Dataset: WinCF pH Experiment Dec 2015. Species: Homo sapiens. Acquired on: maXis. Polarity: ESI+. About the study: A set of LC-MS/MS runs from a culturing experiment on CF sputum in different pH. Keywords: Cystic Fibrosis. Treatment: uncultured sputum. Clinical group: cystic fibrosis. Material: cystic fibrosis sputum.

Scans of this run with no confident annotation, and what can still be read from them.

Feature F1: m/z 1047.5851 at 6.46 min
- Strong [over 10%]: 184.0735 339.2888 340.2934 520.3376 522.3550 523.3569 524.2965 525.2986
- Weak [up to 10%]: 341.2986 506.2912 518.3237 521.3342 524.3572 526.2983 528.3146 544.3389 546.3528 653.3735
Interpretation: Ion formula probably C48H93N2O18P2+. This ion alone may not settle the call. Much of the strong signal is not assigned to this ion.

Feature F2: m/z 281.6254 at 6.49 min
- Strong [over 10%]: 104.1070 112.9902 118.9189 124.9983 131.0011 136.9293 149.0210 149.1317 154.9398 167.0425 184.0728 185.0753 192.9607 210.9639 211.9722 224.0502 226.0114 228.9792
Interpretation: Unknown.

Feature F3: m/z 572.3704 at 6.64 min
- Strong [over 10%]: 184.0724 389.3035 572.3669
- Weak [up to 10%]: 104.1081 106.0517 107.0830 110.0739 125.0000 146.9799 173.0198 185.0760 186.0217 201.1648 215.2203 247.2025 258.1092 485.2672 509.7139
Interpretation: C30H55NO7P+; most likely C30H54NO7P as [M+H]+. No structure assigned.
Annotated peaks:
- m/z 173.0198 C3H10O6P+
- m/z 258.1092 C8H21NO6P+
- m/z 389.3035 C25H41O3+
- m/z 485.2672 C25H42O7P+ (C5H13N lost)
- m/z 572.3669 precursor

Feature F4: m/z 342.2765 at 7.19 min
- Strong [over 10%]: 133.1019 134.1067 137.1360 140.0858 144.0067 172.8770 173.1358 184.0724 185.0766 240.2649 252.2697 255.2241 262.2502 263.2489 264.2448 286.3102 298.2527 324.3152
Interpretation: Unknown.

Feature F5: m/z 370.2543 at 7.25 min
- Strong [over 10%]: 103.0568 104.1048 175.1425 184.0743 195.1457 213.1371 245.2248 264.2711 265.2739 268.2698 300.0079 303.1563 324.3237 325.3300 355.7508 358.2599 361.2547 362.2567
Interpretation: Ion formula probably C20H36NO5+. This spectrum alone may not be enough to confirm it. Much of the strong signal is not assigned to this ion.

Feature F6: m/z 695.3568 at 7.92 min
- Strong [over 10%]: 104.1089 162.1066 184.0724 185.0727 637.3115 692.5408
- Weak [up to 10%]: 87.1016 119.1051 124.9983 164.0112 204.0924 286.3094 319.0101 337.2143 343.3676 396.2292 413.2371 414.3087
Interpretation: Fragments with one fitting formula: 119.1051 C6H15O2+.

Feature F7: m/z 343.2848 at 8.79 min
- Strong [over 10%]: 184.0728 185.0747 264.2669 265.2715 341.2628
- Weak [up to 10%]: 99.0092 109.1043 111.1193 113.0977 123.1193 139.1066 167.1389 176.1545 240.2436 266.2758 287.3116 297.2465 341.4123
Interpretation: Unknown.

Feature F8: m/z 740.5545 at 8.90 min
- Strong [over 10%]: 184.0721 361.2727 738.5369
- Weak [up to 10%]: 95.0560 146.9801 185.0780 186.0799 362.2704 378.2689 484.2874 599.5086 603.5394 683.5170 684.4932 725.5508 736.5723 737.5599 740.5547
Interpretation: Likely the lipid PC O-34:4 (C42H78NO7P, [M+H]+).
Annotated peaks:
- m/z 361.2727 C23H37O3+
- m/z 684.4932 C38H71NO7P+ (C4H8 lost)
- m/z 740.5547 precursor

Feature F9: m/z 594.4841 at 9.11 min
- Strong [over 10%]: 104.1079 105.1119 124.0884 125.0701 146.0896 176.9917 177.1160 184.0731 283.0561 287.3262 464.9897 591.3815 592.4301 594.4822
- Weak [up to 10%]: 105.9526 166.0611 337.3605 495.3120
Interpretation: Ion formula probably C32H69NO6P+.

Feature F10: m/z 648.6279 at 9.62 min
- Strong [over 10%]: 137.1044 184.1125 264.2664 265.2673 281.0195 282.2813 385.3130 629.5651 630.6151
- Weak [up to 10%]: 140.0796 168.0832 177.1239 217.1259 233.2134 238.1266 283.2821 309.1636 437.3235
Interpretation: Likely the lipid Cer 42:2;O2 (C42H81NO3, [M+H]+).

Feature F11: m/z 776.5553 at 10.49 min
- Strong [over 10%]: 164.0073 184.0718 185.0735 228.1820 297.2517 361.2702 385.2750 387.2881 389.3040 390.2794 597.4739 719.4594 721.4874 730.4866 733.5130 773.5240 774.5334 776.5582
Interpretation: Ion formula probably C45H79NO7P+.
Annotated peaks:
- m/z 361.2702 C23H37O3+
- m/z 387.2881 C25H39O3+
- m/z 389.3040 C25H41O3+
- m/z 390.2794 C27H36NO+
- m/z 730.4866 C43H71O7P+•
- m/z 733.5130 C43H74O7P+ (C2H5N lost)
- m/z 776.5582 precursor

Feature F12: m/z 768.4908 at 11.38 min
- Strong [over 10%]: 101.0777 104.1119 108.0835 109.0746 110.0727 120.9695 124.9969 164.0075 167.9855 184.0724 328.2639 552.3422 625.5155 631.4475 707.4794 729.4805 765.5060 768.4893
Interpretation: Ion formula probably C43H72NNaO7P+. This ion alone may not settle the call.
Annotated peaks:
- m/z 164.0075 C2H8NNaO4P+
- m/z 328.2639 C22H34NO+
- m/z 768.4893 precursor

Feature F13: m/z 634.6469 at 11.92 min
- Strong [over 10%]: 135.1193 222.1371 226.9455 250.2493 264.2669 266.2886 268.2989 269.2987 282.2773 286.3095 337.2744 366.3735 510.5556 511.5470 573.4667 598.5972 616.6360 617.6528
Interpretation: Composition C42H84NO2+; not identified further.

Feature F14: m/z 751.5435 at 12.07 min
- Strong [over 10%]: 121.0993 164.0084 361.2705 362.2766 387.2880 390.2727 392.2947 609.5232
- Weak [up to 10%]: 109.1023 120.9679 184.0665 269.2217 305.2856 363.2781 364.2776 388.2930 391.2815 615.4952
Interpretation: Tentatively the lipid PE O-38:6 (C43H76NO7P, [M+H]+). What was isolated is the M+1 isotope of that ion.

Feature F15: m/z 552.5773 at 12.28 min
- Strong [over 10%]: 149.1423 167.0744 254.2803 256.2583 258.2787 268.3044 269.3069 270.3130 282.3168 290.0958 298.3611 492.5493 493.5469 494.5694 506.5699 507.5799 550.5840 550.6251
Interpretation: No confident match or formula.

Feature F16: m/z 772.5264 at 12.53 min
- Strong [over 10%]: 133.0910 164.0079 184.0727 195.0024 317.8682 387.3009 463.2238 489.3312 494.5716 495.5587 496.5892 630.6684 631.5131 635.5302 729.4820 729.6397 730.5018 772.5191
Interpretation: Ion formula probably C43H76NNaO7P+. This ion alone may not settle the call.
Annotated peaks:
- m/z 164.0079 C2H8NNaO4P+
- m/z 195.0024 C3H9NaO6P+
- m/z 463.2238 C25H36O6P+
- m/z 729.4820 C41H71NaO7P+ (C2H5N lost)
- m/z 772.5191 precursor

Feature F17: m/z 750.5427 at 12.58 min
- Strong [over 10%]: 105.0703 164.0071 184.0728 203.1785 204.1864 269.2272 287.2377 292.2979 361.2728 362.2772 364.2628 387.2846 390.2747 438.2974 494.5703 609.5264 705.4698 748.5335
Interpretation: Ion formula probably C43H77NO7P+. Likely class: Glycerophospholipids.
Annotated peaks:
- m/z 105.0703 C8H9+
- m/z 203.1785 C15H23+
- m/z 269.2272 C20H29+
- m/z 287.2377 C20H31O+
- m/z 292.2979 C20H38N+
- m/z 361.2728 C23H37O3+
- m/z 364.2628 C25H34NO+
- m/z 390.2747 C20H41NO4P+
- m/z 438.2974 C21H45NO6P+

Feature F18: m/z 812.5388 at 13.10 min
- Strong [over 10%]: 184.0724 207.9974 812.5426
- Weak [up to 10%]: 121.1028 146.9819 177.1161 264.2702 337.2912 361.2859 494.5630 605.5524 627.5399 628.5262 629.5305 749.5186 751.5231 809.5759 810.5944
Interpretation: Ion formula probably C44H79NO10P+. Likely class: Glycerophospholipids.
Annotated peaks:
- m/z 494.5630 C34H72N+
- m/z 628.5262 C40H70NO4+
- m/z 629.5305 C37H73O7+
- m/z 751.5231 C43H76O8P+ (CH3NO2 lost)
- m/z 812.5426 precursor

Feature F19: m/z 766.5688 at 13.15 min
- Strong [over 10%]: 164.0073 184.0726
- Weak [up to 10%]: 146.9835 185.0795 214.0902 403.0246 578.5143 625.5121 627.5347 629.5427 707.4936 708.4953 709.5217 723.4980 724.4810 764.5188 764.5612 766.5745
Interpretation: Ion formula probably C44H81NO7P+. Likely class: Glycerophospholipids.
Annotated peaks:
- m/z 146.9835 C4H4O4P+
- m/z 185.0795 C9H13O4+
- m/z 578.5143 C36H68NO4+
- m/z 627.5347 C41H71O4+
- m/z 707.4936 C41H72O7P+ (C3H9N lost)
- m/z 708.4953 C40H71NO7P+ (C4H10 lost)
- m/z 766.5745 precursor
